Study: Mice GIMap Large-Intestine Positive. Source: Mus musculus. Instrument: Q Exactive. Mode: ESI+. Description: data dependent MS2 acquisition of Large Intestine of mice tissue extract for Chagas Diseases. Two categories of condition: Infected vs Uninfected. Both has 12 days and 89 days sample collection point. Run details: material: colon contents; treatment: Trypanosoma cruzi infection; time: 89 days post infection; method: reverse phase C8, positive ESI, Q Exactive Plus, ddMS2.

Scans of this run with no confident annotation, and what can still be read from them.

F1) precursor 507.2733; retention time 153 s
[60.0810,19] <C3H10N+>
[67.0544,9] <C5H7+>
[85.0284,62] <C4H5O2+>
[91.0542,9] <C7H7+>
[93.0699,12] <C7H9+>
[119.0855,14] <C9H11+>
[126.0219,36] <C2H8NO3S+>
[144.1019,10] <C7H14NO2+>
[175.1481,9] <C13H19+>
[185.1326,10] <C14H17+>
[203.1431,10] <C14H19O+>
[221.1536,11] <C14H21O2+>
[382.2585,19] <C21H36NO5+>
[507.2733,100] <C23H43N2O8S+ (precursor)>
What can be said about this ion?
Ion C23H43N2O8S+, likely [M+H]+ of C23H42N2O8S; structure open.
Candidates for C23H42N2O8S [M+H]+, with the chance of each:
  0.11 C[N+](C)(C)CC(CC(=O)[O-])OC(=O)CCCCCCCC=CCCCC(=O)NCCS(=O)(=O)O (in silico)
  0.89 something else

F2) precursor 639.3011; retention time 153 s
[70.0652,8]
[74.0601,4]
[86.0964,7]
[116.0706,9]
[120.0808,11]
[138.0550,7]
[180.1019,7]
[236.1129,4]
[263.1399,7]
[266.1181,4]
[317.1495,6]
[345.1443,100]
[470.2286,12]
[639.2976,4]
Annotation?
Small ions: 138.0550 C7H8NO2+, 120.0808 C8H10N+, 116.0706 C5H10NO2+, 86.0964 C5H12N+, 70.0652 C4H8N+.

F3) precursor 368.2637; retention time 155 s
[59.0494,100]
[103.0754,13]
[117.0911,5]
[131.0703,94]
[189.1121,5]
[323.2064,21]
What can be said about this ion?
Candidate ion formulas, none certain: C17H38NO7+ 0.68. Under C17H38NO7+: peaks explained: 323.2064 C15H31O7+, 189.1121 C9H17O4+, 131.0703 C6H11O3+, 117.0911 C6H13O2+, 103.0754 C5H11O2+, 59.0494 C3H7O+. Neutral losses: C2H7N to 323.2064.

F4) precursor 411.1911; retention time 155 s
[72.0808,6] <C4H10N+>
[89.0384,5] <C7H5+>
[89.1073,3]
[91.0542,4] <C7H7+ benzyl/tropylium>
[117.0334,20] <C8H5O+>
[119.0491,11] <C8H7O+ from *C=Cc1ccc(O)cc1>
[145.0284,55] <C9H5O2+>
[147.0440,55] <C9H7O2+ coumaroyl acylium>
[149.0597,7] <C9H9O2+>
[177.0546,100] <C10H9O3+ feruloyl acylium>
[218.1176,5] <C13H16NO2+ from *CCCCNC(=O)C=Cc1ccc(O)cc1>
[235.1441,33] <C13H19N2O2+ from *NCCCCNC(=O)C=Cc1ccc(O)cc1>
[265.1546,27] <C14H21N2O3+>
[411.1909,8] <C23H27N2O5+ (precursor)>
What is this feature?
Likely COc1cc(C=CC(=O)NCCCCNC(=O)C=Cc2ccc(O)cc2)ccc1O (C23H26N2O5, [M+H]+).
Candidates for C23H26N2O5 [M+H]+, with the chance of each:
  0.73 COc1cc(C=CC(=O)NCCCCNC(=O)C=Cc2ccc(O)cc2)ccc1O
  0.04 Coumaroyl feruloylputrescine, COc1cc(C=CC(=O)N(CCCCN)C(=O)C=Cc2ccc(O)cc2)ccc1O
  0.23 something else

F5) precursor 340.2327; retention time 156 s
[55.0546,18] <C4H7+>
[59.0494,100] <C3H7O+>
[81.0699,28] <C6H9+>
[107.0855,16] <C8H11+>
[109.1012,15] <C8H13+>
[117.0699,15] <C9H9+>
[119.0855,24] <C9H11+>
[126.0913,19]
[131.0703,74] <C6H11O3+>
[131.0851,18] <C10H11+>
[145.1012,24] <C11H13+>
[159.1168,20] <C12H15+>
[187.1482,84]
[215.1431,17]
What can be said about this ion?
Ion C15H34NO7+, likely [M+NH4]+ of C15H30O7; structure open.

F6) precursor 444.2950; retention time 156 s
[60.0810,12] <C3H10N+>
[71.0856,18] <C5H11+>
[79.0543,9] <C6H7+>
[81.0699,10] <C6H9+>
[85.0284,31] <C4H5O2+>
[95.0855,14] <C7H11+>
[99.0805,9] <C6H11O+>
[109.0648,11] <C7H9O+>
[145.0284,16] <C9H5O2+>
[146.0317,13]
[177.0546,22] <C10H9O3+>
[178.0580,22]
[179.0598,11]
[444.2957,100] <C23H42NO7+ (precursor)>
Annotation?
Ion C23H42NO7+, likely [M+H]+ of C23H41NO7; structure open. A better scan would help confirm this.

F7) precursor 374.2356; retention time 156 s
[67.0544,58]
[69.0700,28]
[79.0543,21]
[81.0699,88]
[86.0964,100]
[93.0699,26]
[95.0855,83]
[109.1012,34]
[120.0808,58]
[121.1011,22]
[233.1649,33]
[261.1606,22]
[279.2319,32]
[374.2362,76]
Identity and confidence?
Candidate ion formulas, none certain: C19H36NO4S+ 0.82; C22H33ClN3+ 0.09. If right, neutral C19H35NO4S, [M+H]+. Under C19H36NO4S+: assigned ions: 279.2319 C18H31O2+, 121.1011 C9H13+, 120.0808 C8H10N+, 109.1012 C8H13+, 95.0855 C7H11+, 93.0699 C7H9+, 86.0964 C5H12N+, 81.0699 C6H9+, 79.0543 C6H7+, 69.0700 C5H9+, 67.0544 C5H7+.

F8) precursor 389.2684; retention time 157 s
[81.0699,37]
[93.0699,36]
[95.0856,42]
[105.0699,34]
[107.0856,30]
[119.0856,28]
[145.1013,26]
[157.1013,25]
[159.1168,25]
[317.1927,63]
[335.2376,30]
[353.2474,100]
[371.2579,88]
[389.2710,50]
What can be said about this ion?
Neutral losses: H2O to 371.2579, 2 H2O to 353.2474, 3 H2O to 335.2376. Small ions: 159.1168 C12H15+, 157.1013 C12H13+, 145.1013 C11H13+, 119.0856 C9H11+, 107.0856 C8H11+, 105.0699 C8H9+, 95.0856 C7H11+, 93.0699 C7H9+, 81.0699 C6H9+.

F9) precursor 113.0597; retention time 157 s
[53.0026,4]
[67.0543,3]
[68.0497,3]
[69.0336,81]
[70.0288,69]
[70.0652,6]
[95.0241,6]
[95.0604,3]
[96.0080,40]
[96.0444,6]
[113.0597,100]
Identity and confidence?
The ion is C6H9O2+.

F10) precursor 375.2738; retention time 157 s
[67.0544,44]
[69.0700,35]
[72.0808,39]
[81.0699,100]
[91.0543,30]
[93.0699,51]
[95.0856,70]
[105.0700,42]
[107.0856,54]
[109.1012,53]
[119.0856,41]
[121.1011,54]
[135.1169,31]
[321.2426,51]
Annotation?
Neutral losses: 3 H2O to 321.2426. Small ions: 135.1169 C10H15+, 121.1011 C9H13+, 119.0856 C9H11+, 109.1012 C8H13+, 107.0856 C8H11+, 105.0700 C8H9+, 95.0856 C7H11+, 93.0699 C7H9+, 91.0543 C7H7+, 81.0699 C6H9+, 72.0808 C4H10N+, 69.0700 C5H9+, 67.0544 C5H7+. Possible markers: 91.0543 (benzyl or tropylium).

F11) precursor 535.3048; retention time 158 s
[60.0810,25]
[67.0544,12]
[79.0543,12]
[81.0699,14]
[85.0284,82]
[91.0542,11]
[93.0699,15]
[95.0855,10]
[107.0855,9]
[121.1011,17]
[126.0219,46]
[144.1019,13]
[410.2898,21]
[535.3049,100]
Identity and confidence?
Candidate ion formulas, none certain: C25H47N2O8S+ 0.29. Small ions: 144.1019 C7H14NO2+, 121.1011 C9H13+, 107.0855 C8H11+, 95.0855 C7H11+, 93.0699 C7H9+, 91.0542 C7H7+, 85.0284 C4H5O2+, 81.0699 C6H9+, 79.0543 C6H7+, 67.0544 C5H7+, 60.0810 C3H10N+. Possible markers: 85.0284 (the acylcarnitine marker).

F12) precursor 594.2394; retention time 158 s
[123.0916,19]
[126.0219,100] <C2H8NO3S+>
[157.1011,19] <C12H13+>
[208.0639,26] <C7H14NO4S+>
[285.1596,27]
[286.1630,27] <C18H24NS+>
[317.2263,18] <C24H29+>
[335.2368,65] <C24H31O+>
[338.2227,21]
[343.1650,30]
[344.1708,92]
[345.1756,75] <C13H29O10+>
[460.2513,54]
[478.2621,98]
What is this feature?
Ion C26H44NO10S2+, likely [M+H]+ of C26H43NO10S2; structure open.
Candidates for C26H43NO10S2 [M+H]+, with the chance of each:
  0.14 CC(CCC(=O)NCCS(=O)(=O)O)C1CCC2C3C(=O)CC4CC(OS(=O)(=O)O)CCC4(C)C3CC(O)C12C (in silico)
  0.86 something else

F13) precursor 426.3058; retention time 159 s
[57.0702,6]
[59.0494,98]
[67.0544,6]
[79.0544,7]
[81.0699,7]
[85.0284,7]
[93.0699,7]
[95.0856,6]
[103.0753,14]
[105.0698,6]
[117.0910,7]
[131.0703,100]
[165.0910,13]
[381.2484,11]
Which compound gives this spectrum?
Candidate ion formulas, none certain: C20H44NO8+ 0.69. Under C20H44NO8+: assigned ions: 381.2484 C18H37O8+, 165.0910 C10H13O2+, 131.0703 C6H11O3+, 117.0910 C6H13O2+, 105.0698 C8H9+, 103.0753 C5H11O2+, 95.0856 C7H11+, 93.0699 C7H9+, 85.0284 C4H5O2+, 81.0699 C6H9+, 79.0544 C6H7+, 67.0544 C5H7+, 59.0494 C3H7O+, 57.0702 C4H9+. Neutral losses: C2H7N to 381.2484.

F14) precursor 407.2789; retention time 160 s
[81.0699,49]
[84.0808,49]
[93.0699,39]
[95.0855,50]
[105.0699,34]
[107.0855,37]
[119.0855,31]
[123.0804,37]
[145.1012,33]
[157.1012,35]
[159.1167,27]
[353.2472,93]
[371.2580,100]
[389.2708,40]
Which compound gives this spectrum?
Neutral losses: 2 H2O to 371.2580, 3 H2O to 353.2472. Small ions: 159.1167 C12H15+, 157.1012 C12H13+, 145.1012 C11H13+, 123.0804 C8H11O+, 119.0855 C9H11+, 107.0855 C8H11+, 105.0699 C8H9+, 95.0855 C7H11+, 93.0699 C7H9+, 84.0808 C5H10N+, 81.0699 C6H9+. Possible markers: 84.0808 (lysine or pipecolate immonium).

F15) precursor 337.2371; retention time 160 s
[67.0544,38] <C5H7+>
[69.0700,48] <C5H9+>
[81.0699,83] <C6H9+>
[93.0699,52] <C7H9+>
[95.0855,74] <C7H11+>
[105.0699,43] <C8H9+>
[107.0855,58] <C8H11+>
[109.1012,66] <C8H13+>
[119.0855,46] <C9H11+>
[121.1012,50] <C9H13+>
[209.1325,100]
[227.1431,43]
[301.2160,36] <C20H29O2+ (loss of 2 H2O)>
[319.2314,56]
Best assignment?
Ion C20H33O4+, likely [M+H]+ of C20H32O4; structure open.

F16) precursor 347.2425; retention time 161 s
[67.0544,30] <C5H7+>
[69.0700,14] <C5H9+>
[79.0543,20] <C6H7+>
[81.0699,40] <C6H9+>
[91.0542,15] <C7H7+>
[93.0699,26] <C7H9+>
[95.0855,32] <C7H11+>
[105.0699,15] <C8H9+>
[107.0855,17] <C8H11+>
[109.1012,20] <C8H13+>
[121.1011,18] <C9H13+>
[275.2006,61] <C18H27O2+ (loss of H8O4)>
[293.2112,100] <C18H29O3+ (loss of 3 H2O)>
[311.2226,19] <C18H31O4+ (loss of 2 H2O)>
What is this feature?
Ion C18H35O6+, likely [M+H]+ of C18H34O6; structure open.
Candidates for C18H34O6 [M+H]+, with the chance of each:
  0.30 Phloionic acid, O=C(O)CCCCCCCC(O)C(O)CCCCCCCC(=O)O
  0.70 something else

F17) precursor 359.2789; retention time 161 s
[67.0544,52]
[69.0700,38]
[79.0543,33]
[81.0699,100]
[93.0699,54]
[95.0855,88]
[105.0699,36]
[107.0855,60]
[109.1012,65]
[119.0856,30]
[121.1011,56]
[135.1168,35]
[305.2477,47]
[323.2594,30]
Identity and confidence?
Neutral losses: 3 H2O to 305.2477. Small ions: 135.1168 C10H15+, 121.1011 C9H13+, 119.0856 C9H11+, 109.1012 C8H13+, 107.0855 C8H11+, 105.0699 C8H9+, 95.0855 C7H11+, 93.0699 C7H9+, 81.0699 C6H9+, 79.0543 C6H7+, 69.0700 C5H9+, 67.0544 C5H7+.

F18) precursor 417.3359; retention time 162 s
[81.0683,40]
[93.0682,34]
[95.0838,35]
[105.0681,36]
[107.0837,45]
[109.0993,41]
[119.0837,34]
[133.0993,28]
[145.1012,42] <C11H13+>
[147.1168,29] <C11H15+>
[159.1168,37] <C12H15+>
[167.0703,34] <C9H11O3+>
[381.3151,98] <C27H41O+ (loss of 2 H2O)>
[399.3257,100] <C27H43O2+ (loss of H2O)>
Which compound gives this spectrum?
Ion C27H45O3+, likely [M+H-2H2O]+ of C27H48O5; structure open. A better scan would help confirm this.
Candidates, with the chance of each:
  0.18 Secalciferol, C=C1CCC(O)CC1=CC=C1CCCC2(C)C1CCC2C(C)CCC(O)C(C)(C)O as [M+H]+
  0.03 CC(CCCC(C)(O)CO)C1CCC2C3C(O)C(O)C4CC(O)CCC4(C)C3CCC12C as [M+H-2H2O]+
  0.79 something else

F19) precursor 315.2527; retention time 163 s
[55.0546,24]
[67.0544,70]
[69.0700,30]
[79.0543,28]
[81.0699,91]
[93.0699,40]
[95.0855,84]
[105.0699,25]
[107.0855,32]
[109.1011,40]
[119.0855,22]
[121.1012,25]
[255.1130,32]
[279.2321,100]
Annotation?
Neutral losses: 2 H2O to 279.2321. Small ions: 109.1011 C8H13+, 107.0855 C8H11+, 105.0699 C8H9+, 95.0855 C7H11+, 93.0699 C7H9+, 81.0699 C6H9+, 79.0543 C6H7+, 69.0700 C5H9+, 67.0544 C5H7+, 55.0546 C4H7+.

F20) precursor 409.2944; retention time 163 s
[55.0546,29] <C4H7+>
[69.0700,30] <C5H9+>
[79.0543,35] <C6H7+>
[81.0699,100] <C6H9+>
[93.0699,41] <C7H9+>
[95.0856,45] <C7H11+>
[105.0700,37] <C8H9+>
[107.0855,34] <C8H11+>
[109.1013,29] <C8H13+>
[119.0856,36] <C9H11+>
[157.1013,31] <C12H13+>
[159.1170,36] <C12H15+>
[355.2596,67]
[373.2672,35]
Identity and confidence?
Likely cholic acid, CC(CCC(=O)O)C1CCC2C3C(O)CC4CC(O)CCC4(C)C3CC(O)C12C or a close isomer (C24H40O5, [M+H]+).

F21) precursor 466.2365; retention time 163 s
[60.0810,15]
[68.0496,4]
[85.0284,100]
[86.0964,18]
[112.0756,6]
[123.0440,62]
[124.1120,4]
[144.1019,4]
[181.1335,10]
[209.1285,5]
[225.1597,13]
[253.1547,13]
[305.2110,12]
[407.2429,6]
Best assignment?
Candidate ion formulas, none certain: C23H36N3O5S+ 0.58. If right, neutral C23H35N3O5S, [M+H]+. Under C23H36N3O5S+: peaks explained: 305.2110 C19H29O3+, 253.1547 C13H21N2O3+, 225.1597 C12H21N2O2+, 209.1285 C11H17N2O2+, 181.1335 C10H17N2O+, 124.1120 C8H14N+, 123.0440 C7H7O2+, 112.0756 C6H10NO+, 86.0964 C5H12N+, 85.0284 C4H5O2+, 68.0496 C4H6N+, 60.0810 C3H10N+.

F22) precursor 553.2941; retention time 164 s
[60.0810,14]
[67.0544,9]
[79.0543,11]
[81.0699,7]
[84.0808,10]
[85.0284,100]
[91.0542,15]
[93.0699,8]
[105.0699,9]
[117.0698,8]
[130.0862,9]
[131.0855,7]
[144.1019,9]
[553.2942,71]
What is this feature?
Candidate ion formulas, none certain: C28H45N2O7S+ 0.62. Under C28H45N2O7S+: main product ions: 144.1019 C7H14NO2+, 131.0855 C10H11+, 130.0862 C6H12NO2+, 117.0698 C9H9+, 105.0699 C8H9+, 93.0699 C7H9+, 91.0542 C7H7+, 85.0284 C4H5O2+, 84.0808 C5H10N+, 81.0699 C6H9+, 79.0543 C6H7+, 67.0544 C5H7+, 60.0810 C3H10N+.

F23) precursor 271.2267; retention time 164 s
[55.0546,75] <C4H7+>
[67.0544,64] <C5H7+>
[69.0700,97] <C5H9+>
[81.0699,96] <C6H9+>
[83.0855,66] <C6H11+>
[93.0699,51] <C7H9+>
[95.0855,100] <C7H11+>
[97.1012,54] <C7H13+>
[107.0855,43] <C8H11+>
[109.1012,44] <C8H13+>
[121.1012,45] <C9H13+>
[143.0856,81]
[217.1952,46] <C16H25+ (loss of 3 H2O)>
[235.1488,45]
Annotation?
The ion is C16H31O3+.

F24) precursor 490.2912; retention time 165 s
[69.0700,8] <C5H9+>
[70.0652,11] <C4H8N+>
[85.0284,7] <C4H5O2+>
[86.0964,100] <C5H12N+>
[116.0706,24] <C5H10NO2+>
[229.1546,7] <C11H21N2O3+>
[234.1488,21] <C14H20NO2+>
[262.1437,14] <C15H20NO3+>
[375.2278,4] <C21H31N2O4+>
Identity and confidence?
Ion C26H40N3O6+, likely [M+H]+ of C26H39N3O6; structure open.

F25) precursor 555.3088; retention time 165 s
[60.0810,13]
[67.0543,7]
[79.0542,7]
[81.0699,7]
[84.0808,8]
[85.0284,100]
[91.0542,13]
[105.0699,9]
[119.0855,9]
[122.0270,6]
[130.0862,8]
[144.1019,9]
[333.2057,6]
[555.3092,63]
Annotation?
Candidate ion formulas, none certain: C28H47N2O7S+ 0.27. Small ions: 144.1019 C7H14NO2+, 130.0862 C6H12NO2+, 119.0855 C9H11+, 105.0699 C8H9+, 91.0542 C7H7+, 85.0284 C4H5O2+, 84.0808 C5H10N+, 81.0699 C6H9+, 79.0542 C6H7+, 67.0543 C5H7+, 60.0810 C3H10N+. Possible markers: 85.0284 (the acylcarnitine marker).

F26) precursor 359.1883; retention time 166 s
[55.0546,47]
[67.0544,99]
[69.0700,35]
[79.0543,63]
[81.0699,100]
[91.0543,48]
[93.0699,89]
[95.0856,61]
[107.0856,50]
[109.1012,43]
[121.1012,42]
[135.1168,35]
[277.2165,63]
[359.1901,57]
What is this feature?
Candidate ion formulas, none certain: C18H31O5S+ 0.44; C21H28ClN2O+ 0.17. Small ions: 135.1168 C10H15+, 121.1012 C9H13+, 109.1012 C8H13+, 107.0856 C8H11+, 95.0856 C7H11+, 93.0699 C7H9+, 91.0543 C7H7+, 81.0699 C6H9+, 79.0543 C6H7+, 69.0700 C5H9+, 67.0544 C5H7+, 55.0546 C4H7+. Possible markers: 91.0543 (benzyl or tropylium).

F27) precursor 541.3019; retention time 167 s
[59.0494,30] <C3H7O+>
[86.0964,29] <C5H12N+>
[116.0706,29] <C5H10NO2+>
[120.0808,34] <C8H10N+>
[122.0600,16] <C7H8NO+>
[132.1019,23] <C6H14NO2+>
[138.0913,100] <C8H12NO+>
[140.1070,23] <C8H14NO+>
[207.1492,20] <C12H19N2O+>
[251.1754,49] <C14H23N2O2+>
[263.1390,18] <C14H19N2O3+>
[279.1702,40] <C15H23N2O3+>
[426.2384,32] <C24H32N3O4+>
[541.3003,17] <C29H41N4O6+ (precursor)>
Identity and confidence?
Ion C29H41N4O6+, likely [M+H]+ of C29H40N4O6; structure open.

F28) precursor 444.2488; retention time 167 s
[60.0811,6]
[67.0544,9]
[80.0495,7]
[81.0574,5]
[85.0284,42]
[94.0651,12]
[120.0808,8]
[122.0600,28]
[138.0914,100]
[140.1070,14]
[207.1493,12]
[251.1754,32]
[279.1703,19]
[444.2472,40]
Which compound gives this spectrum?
Candidate ion formulas, none certain: C24H34N3O5+ 0.76. If right, neutral C24H33N3O5, [M+H]+. Under C24H34N3O5+: fragment formulas: 279.1703 C15H23N2O3+, 251.1754 C14H23N2O2+, 207.1493 C12H19N2O+, 140.1070 C8H14NO+, 138.0914 C8H12NO+, 122.0600 C7H8NO+, 120.0808 C8H10N+, 94.0651 C6H8N+, 85.0284 C4H5O2+, 80.0495 C5H6N+, 67.0544 C5H7+, 60.0811 C3H10N+.

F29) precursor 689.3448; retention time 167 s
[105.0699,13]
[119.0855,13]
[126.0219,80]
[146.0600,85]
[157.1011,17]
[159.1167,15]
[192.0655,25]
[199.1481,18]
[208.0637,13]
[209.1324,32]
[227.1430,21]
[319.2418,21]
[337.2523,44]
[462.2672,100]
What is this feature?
Small ions: 159.1167 C12H15+, 157.1011 C12H13+, 119.0855 C9H11+, 105.0699 C8H9+.
